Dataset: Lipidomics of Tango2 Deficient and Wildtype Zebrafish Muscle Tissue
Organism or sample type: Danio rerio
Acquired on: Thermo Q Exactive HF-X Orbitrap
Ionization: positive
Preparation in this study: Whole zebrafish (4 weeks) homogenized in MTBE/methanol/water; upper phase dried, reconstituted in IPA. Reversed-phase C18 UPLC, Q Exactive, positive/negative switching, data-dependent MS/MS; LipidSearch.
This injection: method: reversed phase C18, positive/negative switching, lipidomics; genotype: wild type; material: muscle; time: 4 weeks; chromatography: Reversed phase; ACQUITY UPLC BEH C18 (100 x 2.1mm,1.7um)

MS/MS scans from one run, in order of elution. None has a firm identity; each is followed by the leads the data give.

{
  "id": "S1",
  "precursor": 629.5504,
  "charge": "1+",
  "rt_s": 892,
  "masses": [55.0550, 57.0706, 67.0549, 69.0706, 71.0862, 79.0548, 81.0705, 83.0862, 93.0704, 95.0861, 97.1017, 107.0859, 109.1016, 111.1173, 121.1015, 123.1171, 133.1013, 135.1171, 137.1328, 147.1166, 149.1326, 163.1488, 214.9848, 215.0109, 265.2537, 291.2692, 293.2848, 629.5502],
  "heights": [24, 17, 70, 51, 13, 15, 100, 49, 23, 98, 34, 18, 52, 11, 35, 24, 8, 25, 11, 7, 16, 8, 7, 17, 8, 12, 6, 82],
  "label": ["C4H7+", "C4H9+", "C5H7+", "C5H9+", "C5H11+", "C6H7+", "C6H9+", "C6H11+", "C7H9+", "C7H11+", "C7H13+", "C8H11+", "C8H13+", "C8H15+", "C9H13+", "C9H15+", "C10H13+", "C10H15+", "C10H17+", "C11H15+", "C11H17+", "C12H19+", "", "", "C18H33O+", "C20H35O+", "C20H37O+", "precursor"]
}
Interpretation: Tentative composition C41H73O4+.

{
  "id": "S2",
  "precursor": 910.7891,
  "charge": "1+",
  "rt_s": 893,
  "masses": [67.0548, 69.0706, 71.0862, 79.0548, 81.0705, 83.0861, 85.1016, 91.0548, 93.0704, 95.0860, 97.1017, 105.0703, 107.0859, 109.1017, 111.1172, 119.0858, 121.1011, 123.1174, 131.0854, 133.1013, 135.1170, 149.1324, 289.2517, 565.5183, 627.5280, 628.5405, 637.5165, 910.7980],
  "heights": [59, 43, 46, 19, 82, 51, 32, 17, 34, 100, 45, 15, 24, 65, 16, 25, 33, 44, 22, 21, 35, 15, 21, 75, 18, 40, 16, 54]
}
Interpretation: Small ions: 135.1170 C10H15+, 133.1013 C10H13+, 123.1174 C9H15+, 121.1011 C9H13+, 119.0858 C9H11+, 111.1172 C8H15+, 109.1017 C8H13+, 107.0859 C8H11+, 105.0703 C8H9+, 97.1017 C7H13+, 95.0860 C7H11+, 93.0704 C7H9+, 91.0548 C7H7+, 85.1016 C6H13+, 83.0861 C6H11+, 81.0705 C6H9+, 79.0548 C6H7+, 71.0862 C5H11+, 69.0706 C5H9+, 67.0548 C5H7+. No formula scored well. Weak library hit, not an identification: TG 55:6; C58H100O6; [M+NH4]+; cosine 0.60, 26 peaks. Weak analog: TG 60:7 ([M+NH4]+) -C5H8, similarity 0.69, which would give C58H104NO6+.

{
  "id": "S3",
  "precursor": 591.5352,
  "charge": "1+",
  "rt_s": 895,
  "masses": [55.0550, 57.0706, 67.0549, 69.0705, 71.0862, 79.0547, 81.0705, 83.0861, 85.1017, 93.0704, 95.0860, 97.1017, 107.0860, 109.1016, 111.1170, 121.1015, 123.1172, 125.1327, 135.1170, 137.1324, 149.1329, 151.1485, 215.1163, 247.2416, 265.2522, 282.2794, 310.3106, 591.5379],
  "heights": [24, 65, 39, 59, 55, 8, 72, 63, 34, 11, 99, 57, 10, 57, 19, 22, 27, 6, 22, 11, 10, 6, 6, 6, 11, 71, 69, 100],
  "label": ["C4H7+", "C4H9+", "C5H7+", "C5H9+", "C5H11+", "C6H7+", "C6H9+", "C6H11+", "C6H13+", "C7H9+", "C7H11+", "C7H13+", "C8H11+", "C8H13+", "C8H15+", "C9H13+", "C9H15+", "C9H17+", "C10H15+", "C10H17+", "C11H17+", "C11H19+", "", "", "", "", "", "precursor"]
}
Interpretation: Likely formula C38H72O5 ([M+H-H2O]+, ion C38H71O4+). Class: Glycerolipids. Confidence 0.87.

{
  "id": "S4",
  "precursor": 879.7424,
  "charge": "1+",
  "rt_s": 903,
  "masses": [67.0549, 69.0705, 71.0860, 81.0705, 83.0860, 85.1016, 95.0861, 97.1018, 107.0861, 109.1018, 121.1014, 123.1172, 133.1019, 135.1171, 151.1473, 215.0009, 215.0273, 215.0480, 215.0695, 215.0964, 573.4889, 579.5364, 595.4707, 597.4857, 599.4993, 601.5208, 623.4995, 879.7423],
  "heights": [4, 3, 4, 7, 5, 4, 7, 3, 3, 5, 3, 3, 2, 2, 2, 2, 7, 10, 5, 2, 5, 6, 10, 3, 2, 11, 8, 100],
  "label": ["C5H7+", "C5H9+", "C5H11+", "C6H9+", "C6H11+", "C6H13+", "C7H11+", "C7H13+", "C8H11+", "C8H13+", "C9H13+", "C9H15+", "C10H13+", "C10H15+", "", "", "", "", "C11H12NaO3+", "", "", "", "C37H64NaO4+", "", "", "", "", "precursor"]
}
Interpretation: Likely formula C55H100O6 ([M+Na]+, ion C55H100NaO6+). Class: Glycerolipids. This scan alone may not settle the call. Confidence 0.90.

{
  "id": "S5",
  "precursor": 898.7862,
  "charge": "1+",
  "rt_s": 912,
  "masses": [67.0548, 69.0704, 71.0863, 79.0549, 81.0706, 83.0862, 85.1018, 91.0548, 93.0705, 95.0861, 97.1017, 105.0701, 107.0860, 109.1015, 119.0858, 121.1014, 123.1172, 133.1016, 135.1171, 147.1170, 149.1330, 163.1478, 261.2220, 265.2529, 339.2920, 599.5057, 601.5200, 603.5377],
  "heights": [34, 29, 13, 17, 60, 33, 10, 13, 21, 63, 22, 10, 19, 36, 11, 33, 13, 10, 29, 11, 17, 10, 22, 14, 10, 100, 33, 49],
  "label": ["C5H7+", "C5H9+", "C5H11+", "C6H7+", "C6H9+", "C6H11+", "C6H13+", "C7H7+", "C7H9+", "C7H11+", "C7H13+", "C8H9+", "C8H11+", "C8H13+", "C9H11+", "C9H13+", "C9H15+", "C10H13+", "C10H15+", "C11H15+", "C11H17+", "", "C18H29O+", "C18H33O+", "C21H39O3+", "C37H68NaO4+", "", "C39H71O4+"]
}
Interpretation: Tentative composition C55H105NNaO6+. This ion alone may not settle the call. Confidence 0.84.

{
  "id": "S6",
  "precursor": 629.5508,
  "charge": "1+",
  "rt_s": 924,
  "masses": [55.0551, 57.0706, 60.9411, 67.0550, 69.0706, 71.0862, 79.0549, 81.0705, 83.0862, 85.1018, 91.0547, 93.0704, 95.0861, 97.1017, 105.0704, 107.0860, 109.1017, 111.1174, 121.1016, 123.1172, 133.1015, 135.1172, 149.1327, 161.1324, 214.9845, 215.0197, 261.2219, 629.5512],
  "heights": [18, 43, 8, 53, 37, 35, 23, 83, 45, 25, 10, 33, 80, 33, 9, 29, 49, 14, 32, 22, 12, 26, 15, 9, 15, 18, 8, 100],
  "label": ["C4H7+", "C4H9+", "", "C5H7+", "C5H9+", "C5H11+", "C6H7+", "C6H9+", "C6H11+", "C6H13+", "C7H7+", "C7H9+", "C7H11+", "C7H13+", "C8H9+", "C8H11+", "C8H13+", "C8H15+", "C9H13+", "C9H15+", "C10H13+", "C10H15+", "C11H17+", "C12H17+", "", "", "C18H29O+", "precursor"]
}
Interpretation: Tentative composition C41H73O4+.

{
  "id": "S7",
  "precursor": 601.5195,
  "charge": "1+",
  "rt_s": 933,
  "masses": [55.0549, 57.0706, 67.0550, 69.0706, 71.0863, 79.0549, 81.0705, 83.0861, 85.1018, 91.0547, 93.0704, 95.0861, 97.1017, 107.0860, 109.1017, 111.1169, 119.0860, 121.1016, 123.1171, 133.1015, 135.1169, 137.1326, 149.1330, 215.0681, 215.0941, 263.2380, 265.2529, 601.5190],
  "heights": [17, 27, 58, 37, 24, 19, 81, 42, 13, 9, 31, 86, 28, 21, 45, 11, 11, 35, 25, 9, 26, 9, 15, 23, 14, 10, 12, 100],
  "label": ["C4H7+", "C4H9+", "C5H7+", "C5H9+", "C5H11+", "C6H7+", "C6H9+", "C6H11+", "C6H13+", "C7H7+", "C7H9+", "C7H11+", "C7H13+", "C8H11+", "C8H13+", "C8H15+", "C9H11+", "C9H13+", "C9H15+", "C10H13+", "C10H15+", "C10H17+", "C11H17+", "", "", "C18H31O+", "C18H33O+", "precursor"]
}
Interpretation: Likely formula C39H70O5 ([M+H-H2O]+, ion C39H69O4+). Class: Glycerolipids. Confidence 0.89.

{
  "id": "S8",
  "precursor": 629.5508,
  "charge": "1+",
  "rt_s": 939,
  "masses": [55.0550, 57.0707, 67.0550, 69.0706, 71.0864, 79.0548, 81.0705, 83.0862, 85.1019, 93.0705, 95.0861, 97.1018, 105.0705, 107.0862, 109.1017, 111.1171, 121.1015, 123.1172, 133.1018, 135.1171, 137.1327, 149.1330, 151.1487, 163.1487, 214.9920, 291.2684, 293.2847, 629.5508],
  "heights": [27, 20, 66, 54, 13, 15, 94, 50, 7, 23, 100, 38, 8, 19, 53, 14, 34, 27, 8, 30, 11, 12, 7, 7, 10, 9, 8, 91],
  "label": ["C4H7+", "C4H9+", "C5H7+", "C5H9+", "C5H11+", "C6H7+", "C6H9+", "C6H11+", "C6H13+", "C7H9+", "C7H11+", "C7H13+", "C8H9+", "C8H11+", "C8H13+", "C8H15+", "C9H13+", "C9H15+", "C10H13+", "C10H15+", "C10H17+", "C11H17+", "C11H19+", "C12H19+", "", "", "C20H37O+", "precursor"]
}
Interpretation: Tentative composition C41H73O4+. Confidence 0.74.

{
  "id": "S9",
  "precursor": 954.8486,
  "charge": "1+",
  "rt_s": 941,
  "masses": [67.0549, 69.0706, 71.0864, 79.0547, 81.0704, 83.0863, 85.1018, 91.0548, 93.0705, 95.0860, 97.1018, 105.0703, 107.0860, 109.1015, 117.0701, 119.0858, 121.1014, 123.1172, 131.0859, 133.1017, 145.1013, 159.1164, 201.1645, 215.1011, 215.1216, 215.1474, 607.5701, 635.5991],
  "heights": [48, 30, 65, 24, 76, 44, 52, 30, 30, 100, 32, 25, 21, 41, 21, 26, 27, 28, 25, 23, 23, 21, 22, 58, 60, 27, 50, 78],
  "label": ["C5H7+", "C5H9+", "C5H11+", "C6H7+", "C6H9+", "C6H11+", "C6H13+", "C7H7+", "C7H9+", "C7H11+", "C7H13+", "C8H9+", "C8H11+", "C8H13+", "C9H9+", "C9H11+", "C9H13+", "C9H15+", "C10H11+", "C10H13+", "C11H13+", "", "C15H21+", "", "", "", "C39H75O4+", "C41H79O4+"]
}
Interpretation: Tentative composition C61H112NO6+.

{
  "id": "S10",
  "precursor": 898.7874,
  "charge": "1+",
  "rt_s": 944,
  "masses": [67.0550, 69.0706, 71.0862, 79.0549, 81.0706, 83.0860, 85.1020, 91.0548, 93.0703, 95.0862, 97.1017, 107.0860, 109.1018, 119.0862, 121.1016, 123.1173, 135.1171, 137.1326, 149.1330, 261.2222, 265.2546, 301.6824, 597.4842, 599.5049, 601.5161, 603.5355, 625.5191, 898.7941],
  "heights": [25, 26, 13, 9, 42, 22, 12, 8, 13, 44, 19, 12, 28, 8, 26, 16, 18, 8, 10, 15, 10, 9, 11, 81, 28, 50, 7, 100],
  "label": ["C5H7+", "C5H9+", "C5H11+", "C6H7+", "C6H9+", "C6H11+", "C6H13+", "C7H7+", "C7H9+", "C7H11+", "C7H13+", "C8H11+", "C8H13+", "C9H11+", "C9H13+", "C9H15+", "C10H15+", "C10H17+", "C11H17+", "C18H29O+", "C18H33O+", "", "", "C39H67O4+", "", "C39H71O4+", "", "precursor"]
}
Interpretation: Tentative composition C57H104NO6+.

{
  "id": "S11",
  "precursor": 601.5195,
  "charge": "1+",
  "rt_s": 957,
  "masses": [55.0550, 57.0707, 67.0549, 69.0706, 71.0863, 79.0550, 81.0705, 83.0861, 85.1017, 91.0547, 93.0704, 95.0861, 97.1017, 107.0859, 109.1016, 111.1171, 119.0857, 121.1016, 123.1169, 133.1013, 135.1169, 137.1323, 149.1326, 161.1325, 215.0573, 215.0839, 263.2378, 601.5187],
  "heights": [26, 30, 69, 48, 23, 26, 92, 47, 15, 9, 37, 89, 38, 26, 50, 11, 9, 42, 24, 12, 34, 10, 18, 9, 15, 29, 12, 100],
  "label": ["C4H7+", "C4H9+", "C5H7+", "C5H9+", "C5H11+", "C6H7+", "C6H9+", "C6H11+", "C6H13+", "C7H7+", "C7H9+", "C7H11+", "C7H13+", "C8H11+", "C8H13+", "C8H15+", "C9H11+", "C9H13+", "C9H15+", "C10H13+", "C10H15+", "C10H17+", "C11H17+", "C12H17+", "", "", "C18H31O+", "precursor"]
}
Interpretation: Likely formula C39H70O5 ([M+H-H2O]+, ion C39H69O4+). Class: Glycerolipids. Confidence 0.90.

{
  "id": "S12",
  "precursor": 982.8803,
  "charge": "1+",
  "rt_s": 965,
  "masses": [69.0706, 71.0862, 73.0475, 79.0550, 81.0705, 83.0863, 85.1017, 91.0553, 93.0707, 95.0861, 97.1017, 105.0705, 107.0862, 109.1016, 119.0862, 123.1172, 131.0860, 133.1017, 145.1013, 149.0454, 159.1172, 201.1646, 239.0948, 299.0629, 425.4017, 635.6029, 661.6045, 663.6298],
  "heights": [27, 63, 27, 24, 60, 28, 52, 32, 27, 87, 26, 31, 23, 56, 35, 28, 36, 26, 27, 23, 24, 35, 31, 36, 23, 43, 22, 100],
  "label": ["C5H9+", "C5H11+", "", "C6H7+", "C6H9+", "C6H11+", "C6H13+", "C7H7+", "C7H9+", "C7H11+", "C7H13+", "C8H9+", "C8H11+", "C8H13+", "C9H11+", "C9H15+", "C10H11+", "C10H13+", "C11H13+", "C5H9O5+", "C12H15+", "C15H21+", "C15H13NO2+•", "", "C27H53O3+", "C44H77NO+•", "C42H79NO4+•", "C43H83O4+"]
}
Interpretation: Tentative composition C63H116NO6+. Class: Glycerolipids. Confidence 0.78.

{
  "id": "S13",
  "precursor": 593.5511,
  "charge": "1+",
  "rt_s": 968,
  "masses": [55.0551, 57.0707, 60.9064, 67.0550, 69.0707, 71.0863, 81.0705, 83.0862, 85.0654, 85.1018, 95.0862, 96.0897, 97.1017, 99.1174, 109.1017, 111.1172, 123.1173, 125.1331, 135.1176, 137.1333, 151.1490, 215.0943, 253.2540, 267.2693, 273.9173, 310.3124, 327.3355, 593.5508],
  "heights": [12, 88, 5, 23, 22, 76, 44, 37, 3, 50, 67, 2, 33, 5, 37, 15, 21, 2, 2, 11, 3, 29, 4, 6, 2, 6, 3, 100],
  "label": ["C4H7+", "C4H9+", "", "C5H7+", "C5H9+", "C5H11+", "C6H9+", "C6H11+", "", "C6H13+", "C7H11+", "", "C7H13+", "C7H15+", "C8H13+", "C8H15+", "C9H15+", "", "", "C10H17+", "", "", "C17H33O+", "C18H35O+", "", "", "", "precursor"]
}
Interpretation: Tentative composition C38H73O4+. Class: Glycerolipids. Confidence 0.82.

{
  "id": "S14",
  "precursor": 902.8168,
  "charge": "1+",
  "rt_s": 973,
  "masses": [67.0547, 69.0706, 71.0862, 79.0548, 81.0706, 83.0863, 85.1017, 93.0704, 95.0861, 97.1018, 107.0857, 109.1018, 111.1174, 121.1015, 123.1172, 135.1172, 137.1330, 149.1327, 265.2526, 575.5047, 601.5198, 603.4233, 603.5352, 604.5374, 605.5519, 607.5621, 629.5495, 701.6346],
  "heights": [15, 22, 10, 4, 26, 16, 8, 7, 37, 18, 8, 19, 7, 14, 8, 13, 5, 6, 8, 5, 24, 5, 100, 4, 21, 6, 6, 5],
  "label": ["C5H7+", "C5H9+", "C5H11+", "C6H7+", "C6H9+", "C6H11+", "C6H13+", "C7H9+", "C7H11+", "C7H13+", "C8H11+", "C8H13+", "C8H15+", "C9H13+", "C9H15+", "C10H15+", "C10H17+", "C11H17+", "", "C35H68NaO4+", "C37H70NaO4+", "", "C37H72NaO4+", "", "", "", "C39H74NaO4+", ""]
}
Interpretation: Tentative composition C55H109NNaO6+. This ion alone may not settle the call. Confidence 0.88.

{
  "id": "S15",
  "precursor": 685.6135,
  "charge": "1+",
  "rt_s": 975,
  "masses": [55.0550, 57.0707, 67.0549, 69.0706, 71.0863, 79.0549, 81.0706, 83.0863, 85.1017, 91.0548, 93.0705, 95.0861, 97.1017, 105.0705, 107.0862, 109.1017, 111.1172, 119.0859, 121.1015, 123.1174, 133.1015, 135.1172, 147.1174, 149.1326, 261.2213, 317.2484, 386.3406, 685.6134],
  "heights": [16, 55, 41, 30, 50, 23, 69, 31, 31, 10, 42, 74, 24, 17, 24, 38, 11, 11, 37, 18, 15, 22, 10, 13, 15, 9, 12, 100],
  "label": ["C4H7+", "C4H9+", "C5H7+", "C5H9+", "C5H11+", "C6H7+", "C6H9+", "C6H11+", "C6H13+", "C7H7+", "C7H9+", "C7H11+", "C7H13+", "C8H9+", "C8H11+", "C8H13+", "C8H15+", "C9H11+", "C9H13+", "C9H15+", "C10H13+", "C10H15+", "C11H15+", "C11H17+", "", "C21H33O2+", "", "precursor"]
}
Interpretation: Tentative composition C45H81O4+. Class: Glycerolipids. Confidence 0.87.
